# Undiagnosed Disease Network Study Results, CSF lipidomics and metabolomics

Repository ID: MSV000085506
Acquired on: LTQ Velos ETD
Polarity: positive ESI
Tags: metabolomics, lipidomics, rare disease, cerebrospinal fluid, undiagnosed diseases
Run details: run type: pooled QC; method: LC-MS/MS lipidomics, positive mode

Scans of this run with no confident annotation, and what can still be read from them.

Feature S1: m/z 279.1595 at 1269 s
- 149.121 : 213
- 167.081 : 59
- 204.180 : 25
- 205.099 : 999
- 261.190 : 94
Tentative composition C16H23O4+. A better scan would help confirm this. Much of the strong signal is not assigned to this ion.

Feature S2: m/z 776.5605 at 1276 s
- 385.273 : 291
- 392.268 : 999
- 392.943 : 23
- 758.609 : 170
Tentative composition C45H79NO7P+. Class: Glycerophospholipids.

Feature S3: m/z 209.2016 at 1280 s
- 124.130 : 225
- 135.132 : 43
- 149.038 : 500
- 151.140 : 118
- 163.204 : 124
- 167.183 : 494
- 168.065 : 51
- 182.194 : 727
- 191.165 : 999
Tentative composition C13H25N2+.
